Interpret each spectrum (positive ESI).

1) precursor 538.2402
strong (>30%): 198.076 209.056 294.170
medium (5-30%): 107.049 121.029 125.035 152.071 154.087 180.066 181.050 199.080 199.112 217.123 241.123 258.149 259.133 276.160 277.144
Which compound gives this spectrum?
Fragments with one fitting formula: 154.087 C8H12NO2+, 152.071 C8H10NO2+, 125.035 C5H5N2O2+, 107.049 C7H7O+. Ranked ion formulas (unconfirmed): C25H36N3O10+ 0.08. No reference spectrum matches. RT = 3.4 min

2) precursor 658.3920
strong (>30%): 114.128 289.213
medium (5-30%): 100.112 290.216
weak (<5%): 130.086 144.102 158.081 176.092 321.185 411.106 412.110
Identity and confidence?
Fragments with one fitting formula: 114.128 C7H16N+, 100.112 C6H14N+. Formula: undetermined. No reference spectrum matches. RT = 3.3 min

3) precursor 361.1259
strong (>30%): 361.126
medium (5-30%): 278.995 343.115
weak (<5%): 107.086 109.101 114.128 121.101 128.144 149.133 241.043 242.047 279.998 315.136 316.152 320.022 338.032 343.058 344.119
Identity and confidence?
Tentative composition C17H22NaO7+. RT = 3.6 min

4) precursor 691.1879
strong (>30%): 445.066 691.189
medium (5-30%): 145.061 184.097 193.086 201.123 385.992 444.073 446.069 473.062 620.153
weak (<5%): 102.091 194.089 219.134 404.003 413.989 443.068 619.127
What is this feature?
Fragments with one fitting formula: 145.061 C5H9N2O3+, 102.091 C5H12NO+. Formula: undetermined. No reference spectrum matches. RT = 3.4 min

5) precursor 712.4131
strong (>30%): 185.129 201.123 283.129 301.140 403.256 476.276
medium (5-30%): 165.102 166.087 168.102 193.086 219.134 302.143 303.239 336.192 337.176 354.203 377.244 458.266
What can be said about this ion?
Formula: undetermined. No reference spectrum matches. RT = 3.5 min

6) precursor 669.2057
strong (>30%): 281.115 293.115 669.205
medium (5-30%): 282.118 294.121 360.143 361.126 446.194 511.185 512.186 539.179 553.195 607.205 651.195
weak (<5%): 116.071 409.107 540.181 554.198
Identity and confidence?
Tentative composition C32H29N8O9+. Confidence 0.59. RT = 3.6 min.
Annotated peaks: 669.205 C32H29N8O9+ (precursor); 651.195 C32H27N8O8+; 607.205 C31H27N8O6+

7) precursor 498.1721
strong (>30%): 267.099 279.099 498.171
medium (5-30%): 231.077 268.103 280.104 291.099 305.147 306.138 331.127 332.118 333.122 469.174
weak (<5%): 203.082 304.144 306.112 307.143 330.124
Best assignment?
C25H21N8O4+; most likely C25H20N8O4 as [M+H]+. No structure assigned. The selected precursor is its M+1 isotope peak. Confidence 0.84. RT = 3.4 min

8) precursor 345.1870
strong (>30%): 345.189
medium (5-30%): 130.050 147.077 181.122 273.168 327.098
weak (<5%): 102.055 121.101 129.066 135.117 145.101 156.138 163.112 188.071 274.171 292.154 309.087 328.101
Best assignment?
Fragments with one fitting formula: 163.112 C11H15O+, 145.101 C11H13+, 135.117 C10H15+, 130.050 C5H8NO3+, 121.101 C9H13+, 102.055 C4H8NO2+. Formula: undetermined. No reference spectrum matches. RT = 3.6 min

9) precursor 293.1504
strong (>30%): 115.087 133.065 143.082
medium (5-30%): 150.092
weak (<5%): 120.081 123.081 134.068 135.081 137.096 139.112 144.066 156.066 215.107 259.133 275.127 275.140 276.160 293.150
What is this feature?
Ranked ion formulas (unconfirmed): C15H21N2O4+ 0.77. If right, neutral C15H20N2O4, [M+H]+. Assuming C15H21N2O4+: peaks explained: 215.107 C14H15O2+, 150.092 C9H12NO+, 143.082 C6H11N2O2+, 133.065 C9H9O+, 115.087 C5H11N2O+. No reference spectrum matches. RT = 3.4 min

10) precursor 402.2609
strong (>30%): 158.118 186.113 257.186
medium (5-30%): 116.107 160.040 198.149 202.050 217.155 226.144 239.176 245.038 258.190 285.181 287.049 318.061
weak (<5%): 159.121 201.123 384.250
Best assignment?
Tentative composition C19H36N3O6+. Confidence 0.82. RT = 3.6 min.
Annotated peaks: 285.181 C14H25N2O4+; 257.186 C13H25N2O3+; 239.176 C13H23N2O2+; 226.144 C12H20NO3+; 217.155 C10H21N2O3+; 202.050 C11H8NO3+; 198.149 C11H20NO2+; 186.113 C9H16NO3+; 160.040 C9H6NO2+; 158.118 C8H16NO2+; 116.107 C6H14NO+

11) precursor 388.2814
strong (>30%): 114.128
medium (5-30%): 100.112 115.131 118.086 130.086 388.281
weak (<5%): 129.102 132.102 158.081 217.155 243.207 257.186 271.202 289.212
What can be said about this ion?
C19H38N3O5+; most likely C19H37N3O5 as [M+H]+. No structure assigned. Class: Peptidomimetics. Confidence 0.84. RT = 3.6 min.
Annotated peaks: 388.281 C19H38N3O5+ (precursor); 271.202 C14H27N2O3+; 158.081 C7H12NO3+; 130.086 C6H12NO2+; 118.086 C5H12NO2+; 114.128 C7H16N+; 100.112 C6H14N+

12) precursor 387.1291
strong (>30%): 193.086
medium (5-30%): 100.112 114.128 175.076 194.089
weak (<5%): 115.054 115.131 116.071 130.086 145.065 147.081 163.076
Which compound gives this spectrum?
Fragments with one fitting formula: 114.128 C7H16N+, 100.112 C6H14N+. Ranked ion formulas (unconfirmed): C18H19N4O6+ 0.15. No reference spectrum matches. RT = 3.5 min

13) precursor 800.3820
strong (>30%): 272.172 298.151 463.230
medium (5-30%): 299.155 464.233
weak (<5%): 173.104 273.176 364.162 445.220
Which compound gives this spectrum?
Tentative composition C36H55N7NaO12+. This ion alone may not settle the call. Confidence 0.63. RT = 3.4 min.
Annotated peaks: 272.172 C11H22N5O3+

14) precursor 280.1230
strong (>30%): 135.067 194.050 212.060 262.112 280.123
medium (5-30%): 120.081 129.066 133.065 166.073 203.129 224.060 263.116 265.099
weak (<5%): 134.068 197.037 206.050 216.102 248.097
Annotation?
Tentative composition C12H18N5OS+. Confidence 0.79. RT = 3.3 min.
Annotated peaks: 280.123 C12H18N5OS+ (precursor); 265.099 C11H15N5OS+•; 262.112 C12H16N5S+; 224.060 C8H10N5OS+; 212.060 C7H10N5OS+; 203.129 C11H15N4+; 194.050 C7H8N5S+; 166.073 C6H8N5O+; 135.067 C6H7N4+; 133.065 C9H9O+; 120.081 C8H10N+

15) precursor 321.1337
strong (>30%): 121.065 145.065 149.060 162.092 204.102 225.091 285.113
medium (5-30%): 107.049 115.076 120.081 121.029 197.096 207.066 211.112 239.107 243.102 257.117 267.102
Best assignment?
Mass differences fit 2 H2O to 285.113, 3 H2O to 267.102, CH2O2 + H2O to 257.117. Fragments with one fitting formula: 121.065 C8H9O+, 120.081 C8H10N+, 115.076 C6H11O2+, 107.049 C7H7O+. Often a marker: 120.081 (phenylalanine immonium); isomers are possible. Formula: undetermined. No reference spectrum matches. RT = 3.6 min

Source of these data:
Organism: Streptomyces sp.
Instrument: Q Exactive
Study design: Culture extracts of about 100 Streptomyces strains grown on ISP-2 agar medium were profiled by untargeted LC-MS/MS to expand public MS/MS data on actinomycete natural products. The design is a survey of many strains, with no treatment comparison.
Sample: time: 14 days; material: culture extract; extract: methanol; method: C18 reversed phase, positive mode DDA, Q Exactive; medium: ISP-2 agar
Project: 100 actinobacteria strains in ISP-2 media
